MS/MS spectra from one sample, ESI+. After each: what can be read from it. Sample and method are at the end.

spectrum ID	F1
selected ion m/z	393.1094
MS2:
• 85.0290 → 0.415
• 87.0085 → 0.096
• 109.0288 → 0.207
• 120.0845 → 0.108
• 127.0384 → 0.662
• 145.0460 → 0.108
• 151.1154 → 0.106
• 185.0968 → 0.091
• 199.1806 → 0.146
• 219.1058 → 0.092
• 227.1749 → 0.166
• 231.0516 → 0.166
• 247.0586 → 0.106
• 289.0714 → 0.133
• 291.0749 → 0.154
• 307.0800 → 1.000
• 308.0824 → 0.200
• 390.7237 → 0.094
By mass alone: 109.0288 C6H5O2+, 87.0085 C3H3O3+, 85.0290 C4H5O2+. Observed at 3.0 min.

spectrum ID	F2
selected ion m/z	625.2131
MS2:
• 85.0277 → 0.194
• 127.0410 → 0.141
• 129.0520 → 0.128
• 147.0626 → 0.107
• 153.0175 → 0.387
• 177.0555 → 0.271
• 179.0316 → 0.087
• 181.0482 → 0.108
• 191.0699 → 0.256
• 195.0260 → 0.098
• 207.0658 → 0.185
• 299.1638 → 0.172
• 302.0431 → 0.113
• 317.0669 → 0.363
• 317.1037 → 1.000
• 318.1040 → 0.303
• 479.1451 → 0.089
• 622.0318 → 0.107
[M+H]+ of C29H36O15; probably Methyl hesperidin, COc1ccc(C2CC(=O)c3c(O)cc(OC4OC(COC5OC(C)C(O)C(O)C5O)C(O)C(O)C4O)cc3O2)cc1OC or a near isomer. (p = 0.89). Observed at 3.1 min.
Structure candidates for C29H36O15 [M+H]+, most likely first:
Hesperidin methylchalcone, COc1ccc(C=CC(=O)c2c(O)cc(OC3OC(COC4OC(C)C(O)C(O)C4O)C(O)C(O)C3O)cc2OC)cc1O (0.26)
COc1cc(C=CC(=O)c2c(O)cc(OC3OC(COC4OC(C)C(O)C(O)C4O)C(O)C(O)C3O)cc2OC)ccc1O (0.07)
Methyl hesperidin, COc1ccc(C2CC(=O)c3c(O)cc(OC4OC(COC5OC(C)C(O)C(O)C5O)C(O)C(O)C4O)cc3O2)cc1OC (0.06)
none of these (0.61)
Peak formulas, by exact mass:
m/z 318.1040 C24H14O+•
m/z 317.1037 C17H17O6+
m/z 317.0669 C16H13O7+
m/z 302.0431 C15H10O7+•
m/z 299.1638 C19H23O3+
m/z 207.0658 C11H11O4+
m/z 191.0699 C11H11O3+
m/z 177.0555 C10H9O3+
m/z 153.0175 C7H5O4+
m/z 85.0277 C4H5O2+

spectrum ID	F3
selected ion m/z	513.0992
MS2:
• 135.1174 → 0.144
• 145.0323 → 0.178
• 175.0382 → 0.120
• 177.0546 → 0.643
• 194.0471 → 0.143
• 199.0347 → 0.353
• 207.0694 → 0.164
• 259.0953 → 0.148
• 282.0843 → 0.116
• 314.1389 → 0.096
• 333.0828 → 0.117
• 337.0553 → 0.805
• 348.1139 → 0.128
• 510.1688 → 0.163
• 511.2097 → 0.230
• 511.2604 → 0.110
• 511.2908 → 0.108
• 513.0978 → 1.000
Tentative composition C23H22NaO12+. (p = 0.71). Observed at 3.2 min.
Peak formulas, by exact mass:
m/z 513.0978 C23H22NaO12+ precursor
m/z 337.0553 C15H13O9+
m/z 333.0828 C13H17O10+
m/z 177.0546 C10H9O3+
m/z 175.0382 C10H7O3+
m/z 135.1174 C10H15+

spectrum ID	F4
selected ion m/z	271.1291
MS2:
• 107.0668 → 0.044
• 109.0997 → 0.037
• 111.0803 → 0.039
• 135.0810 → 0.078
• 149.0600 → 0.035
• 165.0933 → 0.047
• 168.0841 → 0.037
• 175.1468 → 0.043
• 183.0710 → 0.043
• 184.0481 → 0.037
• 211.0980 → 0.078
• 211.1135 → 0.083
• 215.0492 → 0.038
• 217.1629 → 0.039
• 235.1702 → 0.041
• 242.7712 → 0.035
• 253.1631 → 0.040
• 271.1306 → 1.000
By mass alone: 135.0810 C9H11O+. Observed at 4.7 min.

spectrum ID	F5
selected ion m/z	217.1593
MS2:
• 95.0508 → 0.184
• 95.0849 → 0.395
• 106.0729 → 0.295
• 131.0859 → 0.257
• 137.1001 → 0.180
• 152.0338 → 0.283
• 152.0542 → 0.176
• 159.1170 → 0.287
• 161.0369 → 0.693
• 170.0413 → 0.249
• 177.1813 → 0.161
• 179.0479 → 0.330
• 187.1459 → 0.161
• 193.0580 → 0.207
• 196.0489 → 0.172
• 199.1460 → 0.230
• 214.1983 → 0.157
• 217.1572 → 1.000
By mass alone: 159.1170 C12H15+, 131.0859 C10H11+, 95.0849 C7H11+. Observed at 5.9 min.

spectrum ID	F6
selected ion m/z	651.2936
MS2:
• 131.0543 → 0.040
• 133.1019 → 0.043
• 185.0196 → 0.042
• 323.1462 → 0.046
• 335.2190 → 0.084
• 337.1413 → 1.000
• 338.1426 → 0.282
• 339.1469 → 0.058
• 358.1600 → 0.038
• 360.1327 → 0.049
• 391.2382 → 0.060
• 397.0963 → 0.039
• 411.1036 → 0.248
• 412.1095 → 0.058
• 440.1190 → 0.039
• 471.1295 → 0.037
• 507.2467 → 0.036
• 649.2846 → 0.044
Tentative composition C38H44NaO8+. (p = 0.51). Observed at 6.1 min.
Peak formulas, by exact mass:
m/z 411.1036 C20H20NaO8+
m/z 337.1413 C19H22NaO4+
m/z 335.2190 C18H32NaO4+
m/z 323.1462 C15H24NaO6+
m/z 133.1019 C10H13+

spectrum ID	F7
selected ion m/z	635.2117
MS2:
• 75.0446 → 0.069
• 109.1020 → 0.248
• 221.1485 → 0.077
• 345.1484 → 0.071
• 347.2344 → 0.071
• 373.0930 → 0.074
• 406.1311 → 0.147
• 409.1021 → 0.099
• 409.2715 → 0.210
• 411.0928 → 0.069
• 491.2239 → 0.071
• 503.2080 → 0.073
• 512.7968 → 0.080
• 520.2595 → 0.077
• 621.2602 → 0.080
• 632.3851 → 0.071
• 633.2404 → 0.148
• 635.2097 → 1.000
By mass alone: 109.1020 C8H13+, 75.0446 C3H7O2+. Observed at 7.8 min.

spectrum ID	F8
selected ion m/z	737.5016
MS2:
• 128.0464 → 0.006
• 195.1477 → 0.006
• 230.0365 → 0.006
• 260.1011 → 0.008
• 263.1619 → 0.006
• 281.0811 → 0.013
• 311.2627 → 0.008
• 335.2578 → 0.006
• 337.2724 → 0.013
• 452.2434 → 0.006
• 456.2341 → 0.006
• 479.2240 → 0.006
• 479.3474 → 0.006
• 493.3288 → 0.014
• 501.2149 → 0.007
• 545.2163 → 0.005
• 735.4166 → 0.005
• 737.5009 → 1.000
Tentative composition C36H74NaO13+. This ion alone may not settle the call. Observed at 8.2 min.

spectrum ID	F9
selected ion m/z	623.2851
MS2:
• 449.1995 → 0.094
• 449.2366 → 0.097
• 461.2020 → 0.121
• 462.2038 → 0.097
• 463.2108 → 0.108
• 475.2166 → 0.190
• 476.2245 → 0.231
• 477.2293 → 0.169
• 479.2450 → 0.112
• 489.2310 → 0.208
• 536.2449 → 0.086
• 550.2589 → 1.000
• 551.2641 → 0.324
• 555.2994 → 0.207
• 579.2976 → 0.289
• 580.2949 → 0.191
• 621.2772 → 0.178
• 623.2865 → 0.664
Precursor loses CO2 to 579.2976, C6H10O4 to 477.2293. Observed at 9.0 min.

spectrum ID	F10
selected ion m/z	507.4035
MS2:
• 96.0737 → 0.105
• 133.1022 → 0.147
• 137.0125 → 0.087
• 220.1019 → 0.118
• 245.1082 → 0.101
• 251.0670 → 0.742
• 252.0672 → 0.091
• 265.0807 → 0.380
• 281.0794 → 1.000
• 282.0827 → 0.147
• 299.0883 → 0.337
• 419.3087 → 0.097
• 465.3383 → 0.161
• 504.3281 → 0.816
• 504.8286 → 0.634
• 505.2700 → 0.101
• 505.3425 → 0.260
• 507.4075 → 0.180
By mass alone: 133.1022 C10H13+. Observed at 9.2 min.

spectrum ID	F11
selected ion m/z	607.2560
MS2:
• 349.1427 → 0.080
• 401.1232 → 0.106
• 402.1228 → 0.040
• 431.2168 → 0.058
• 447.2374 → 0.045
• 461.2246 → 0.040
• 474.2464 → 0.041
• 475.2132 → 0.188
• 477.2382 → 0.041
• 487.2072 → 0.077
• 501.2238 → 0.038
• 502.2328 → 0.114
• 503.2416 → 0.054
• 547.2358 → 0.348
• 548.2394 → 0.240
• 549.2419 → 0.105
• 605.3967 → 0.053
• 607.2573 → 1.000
Tentative composition C35H35N4O6+. (p = 0.57). Observed at 9.4 min.
Structure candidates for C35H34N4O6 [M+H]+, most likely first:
C=Cc1c(C)c2cc3nc(cc4[nH]c(cc5nc(cc1[nH]2)C(C)=C5CCC(=O)O)c(C)c4C=CC(=O)O)C(CCC(=O)O)=C3C (0.20)
C=CC1=C(C)c2cc3[nH]c(cc4nc(cc5[nH]c(cc1n2)c(C)c5CCC(=O)O)C(C)=C4C=CC(=O)O)c(CCC(=O)O)c3C (0.11)
none of these (0.69)
Peak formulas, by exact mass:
m/z 607.2573 C35H35N4O6+ precursor
m/z 548.2394 C33H32N4O4+•
m/z 547.2358 C33H31N4O4+ (C2H4O2 lost)
m/z 502.2328 C29H32N3O5+
m/z 501.2238 C29H31N3O5+•
m/z 475.2132 C30H27N4O2+
m/z 461.2246 C31H29N2O2+
m/z 402.1228 C26H16N3O2+
m/z 401.1232 C22H17N4O4+
m/z 349.1427 C22H21O4+

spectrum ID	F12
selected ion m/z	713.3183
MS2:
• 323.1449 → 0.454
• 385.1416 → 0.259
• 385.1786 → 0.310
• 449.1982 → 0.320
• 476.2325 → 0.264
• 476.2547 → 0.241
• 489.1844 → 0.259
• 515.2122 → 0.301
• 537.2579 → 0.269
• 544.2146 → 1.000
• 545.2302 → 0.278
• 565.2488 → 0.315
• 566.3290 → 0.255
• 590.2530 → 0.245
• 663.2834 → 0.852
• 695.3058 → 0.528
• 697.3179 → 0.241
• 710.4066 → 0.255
Precursor loses H2O to 695.3058. Ranked ion formulas (unconfirmed): C39H48ClF2N2O6+ 0.78; C39H45N4O9+ 0.14. If right, neutral C39H47ClF2N2O6, [M+H]+. Under C39H48ClF2N2O6+: assigned ions: 695.3058 C39H46ClF2N2O5+, 663.2834 C38H42ClF2N2O4+. Observed at 9.4 min.

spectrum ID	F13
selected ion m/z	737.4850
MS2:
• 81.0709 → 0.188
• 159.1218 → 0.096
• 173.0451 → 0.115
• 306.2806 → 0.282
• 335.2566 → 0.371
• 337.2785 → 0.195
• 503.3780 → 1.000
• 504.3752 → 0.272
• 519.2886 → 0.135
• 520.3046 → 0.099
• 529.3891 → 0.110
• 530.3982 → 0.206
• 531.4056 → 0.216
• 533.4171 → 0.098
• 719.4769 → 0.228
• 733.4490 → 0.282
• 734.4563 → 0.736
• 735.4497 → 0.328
Precursor loses H2O to 719.4769. Observed at 9.5 min.

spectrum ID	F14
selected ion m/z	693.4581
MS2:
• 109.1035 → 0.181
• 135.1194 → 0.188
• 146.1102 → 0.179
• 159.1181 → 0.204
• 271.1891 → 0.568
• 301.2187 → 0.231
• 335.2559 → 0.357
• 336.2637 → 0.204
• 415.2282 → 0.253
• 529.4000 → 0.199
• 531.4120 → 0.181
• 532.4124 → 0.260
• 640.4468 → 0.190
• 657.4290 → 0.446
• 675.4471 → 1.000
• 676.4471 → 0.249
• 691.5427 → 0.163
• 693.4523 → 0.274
Precursor loses H2O to 675.4471. Observed at 9.6 min.

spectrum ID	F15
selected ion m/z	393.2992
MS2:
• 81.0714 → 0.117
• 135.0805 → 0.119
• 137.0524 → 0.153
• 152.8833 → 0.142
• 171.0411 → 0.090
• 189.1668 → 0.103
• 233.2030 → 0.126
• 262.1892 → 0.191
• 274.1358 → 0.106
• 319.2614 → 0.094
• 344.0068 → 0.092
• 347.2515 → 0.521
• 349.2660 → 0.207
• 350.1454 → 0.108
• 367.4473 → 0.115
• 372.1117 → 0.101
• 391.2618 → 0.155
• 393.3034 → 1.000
Unknown. Observed at 9.6 min.

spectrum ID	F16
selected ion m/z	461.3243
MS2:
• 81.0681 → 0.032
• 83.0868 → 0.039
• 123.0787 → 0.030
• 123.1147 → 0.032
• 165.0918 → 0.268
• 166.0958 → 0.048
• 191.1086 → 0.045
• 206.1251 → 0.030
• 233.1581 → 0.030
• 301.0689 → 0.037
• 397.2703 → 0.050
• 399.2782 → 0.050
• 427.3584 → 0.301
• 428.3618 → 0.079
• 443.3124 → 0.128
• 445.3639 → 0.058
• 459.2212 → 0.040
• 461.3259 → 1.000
Precursor loses H2O to 443.3124. By mass alone: 165.0918 C10H13O2+. Observed at 9.7 min.

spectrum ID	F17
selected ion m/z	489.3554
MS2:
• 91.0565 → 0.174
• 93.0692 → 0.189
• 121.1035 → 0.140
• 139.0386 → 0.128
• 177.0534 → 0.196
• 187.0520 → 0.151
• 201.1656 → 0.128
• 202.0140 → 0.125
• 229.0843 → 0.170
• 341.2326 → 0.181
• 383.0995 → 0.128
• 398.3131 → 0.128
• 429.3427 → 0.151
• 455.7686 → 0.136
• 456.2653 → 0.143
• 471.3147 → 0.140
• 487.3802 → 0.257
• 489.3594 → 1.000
Tentative composition C30H49O5+. This scan alone may not settle the call. Some main peaks are unassigned, so the spectrum may be mixed. Observed at 10.1 min.

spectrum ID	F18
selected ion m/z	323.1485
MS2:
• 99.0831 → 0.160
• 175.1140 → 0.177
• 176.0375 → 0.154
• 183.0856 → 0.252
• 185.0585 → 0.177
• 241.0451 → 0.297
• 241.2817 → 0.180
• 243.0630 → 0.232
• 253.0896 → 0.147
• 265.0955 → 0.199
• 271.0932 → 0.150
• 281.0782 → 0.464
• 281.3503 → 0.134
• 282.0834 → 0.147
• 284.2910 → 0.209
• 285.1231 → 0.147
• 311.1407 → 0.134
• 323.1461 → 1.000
No confident match or formula. Observed at 10.2 min.

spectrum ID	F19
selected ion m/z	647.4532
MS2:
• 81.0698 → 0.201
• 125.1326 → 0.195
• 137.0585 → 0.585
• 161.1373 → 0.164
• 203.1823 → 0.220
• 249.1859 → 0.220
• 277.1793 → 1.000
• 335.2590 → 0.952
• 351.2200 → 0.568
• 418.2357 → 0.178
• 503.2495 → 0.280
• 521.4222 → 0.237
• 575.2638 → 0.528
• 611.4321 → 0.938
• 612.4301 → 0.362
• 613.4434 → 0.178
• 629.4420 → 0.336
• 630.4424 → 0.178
Tentative composition C38H63O8+. Observed at 10.6 min.

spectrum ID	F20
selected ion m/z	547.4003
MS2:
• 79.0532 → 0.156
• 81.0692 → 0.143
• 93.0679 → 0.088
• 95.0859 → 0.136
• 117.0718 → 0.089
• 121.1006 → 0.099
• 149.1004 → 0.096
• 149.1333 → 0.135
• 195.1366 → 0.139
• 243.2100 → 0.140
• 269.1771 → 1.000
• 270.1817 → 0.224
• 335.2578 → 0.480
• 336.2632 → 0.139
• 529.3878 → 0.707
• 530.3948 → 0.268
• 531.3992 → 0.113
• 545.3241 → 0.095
Tentative composition C33H55O6+. (p = 0.65). Observed at 10.8 min.
Peak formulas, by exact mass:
m/z 530.3948 C33H54O5+•
m/z 529.3878 C33H53O5+ (H2O lost)
m/z 335.2578 C21H35O3+
m/z 243.2100 C18H27+
m/z 149.1333 C11H17+
m/z 121.1006 C9H13+
m/z 95.0859 C7H11+
m/z 81.0692 C6H9+

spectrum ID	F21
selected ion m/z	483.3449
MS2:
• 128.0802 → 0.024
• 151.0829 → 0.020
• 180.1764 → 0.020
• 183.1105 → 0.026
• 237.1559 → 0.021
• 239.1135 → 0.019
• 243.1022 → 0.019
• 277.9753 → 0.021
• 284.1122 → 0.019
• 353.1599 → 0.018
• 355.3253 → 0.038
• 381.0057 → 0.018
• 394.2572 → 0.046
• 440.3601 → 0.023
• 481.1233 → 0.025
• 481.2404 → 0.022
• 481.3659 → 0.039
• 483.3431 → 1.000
Tentative composition C29H48NaO4+. This scan alone may not settle the call. Observed at 11.2 min.

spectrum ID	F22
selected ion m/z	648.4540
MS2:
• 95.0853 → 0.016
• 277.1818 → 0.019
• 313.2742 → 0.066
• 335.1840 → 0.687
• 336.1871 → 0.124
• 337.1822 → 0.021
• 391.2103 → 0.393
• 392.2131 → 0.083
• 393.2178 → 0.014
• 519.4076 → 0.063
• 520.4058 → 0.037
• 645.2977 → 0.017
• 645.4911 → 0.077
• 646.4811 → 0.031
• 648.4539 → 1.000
Likely formula C36H64O8 ([M+Na]+, ion C36H64NaO8+). What was isolated is the M+1 isotope of that ion. (p = 0.71). Observed at 11.4 min.

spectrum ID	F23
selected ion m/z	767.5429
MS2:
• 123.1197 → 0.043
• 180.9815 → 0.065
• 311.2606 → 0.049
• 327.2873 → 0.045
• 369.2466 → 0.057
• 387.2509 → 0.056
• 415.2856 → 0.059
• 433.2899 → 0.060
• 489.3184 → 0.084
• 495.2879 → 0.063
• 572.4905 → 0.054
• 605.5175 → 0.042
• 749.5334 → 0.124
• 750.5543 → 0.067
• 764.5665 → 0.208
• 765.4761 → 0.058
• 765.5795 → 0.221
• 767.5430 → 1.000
Precursor loses H2O to 749.5334. Observed at 12.3 min.

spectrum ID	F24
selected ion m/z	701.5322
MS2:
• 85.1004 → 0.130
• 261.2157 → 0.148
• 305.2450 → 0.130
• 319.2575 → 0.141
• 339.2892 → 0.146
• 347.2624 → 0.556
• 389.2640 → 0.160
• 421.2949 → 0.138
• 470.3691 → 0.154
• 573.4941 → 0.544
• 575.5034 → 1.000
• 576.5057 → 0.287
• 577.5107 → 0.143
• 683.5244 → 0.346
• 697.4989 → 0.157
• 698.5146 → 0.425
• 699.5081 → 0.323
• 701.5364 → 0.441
Precursor loses H2O to 683.5244. By mass alone: 85.1004 C6H13+. Observed at 12.4 min.

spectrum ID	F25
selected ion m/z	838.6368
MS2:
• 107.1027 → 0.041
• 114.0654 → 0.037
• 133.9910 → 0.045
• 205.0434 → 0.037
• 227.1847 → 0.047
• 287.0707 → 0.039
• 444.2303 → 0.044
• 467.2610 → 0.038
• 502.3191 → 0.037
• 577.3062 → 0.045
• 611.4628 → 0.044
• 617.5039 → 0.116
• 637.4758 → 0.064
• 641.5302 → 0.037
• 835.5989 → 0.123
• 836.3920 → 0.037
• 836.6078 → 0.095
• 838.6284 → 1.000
By mass alone: 114.0654 C4H8N3O+. Observed at 13.4 min.

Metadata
Organism: Citrus sinensis
Instrument: maXis 4G
Preparation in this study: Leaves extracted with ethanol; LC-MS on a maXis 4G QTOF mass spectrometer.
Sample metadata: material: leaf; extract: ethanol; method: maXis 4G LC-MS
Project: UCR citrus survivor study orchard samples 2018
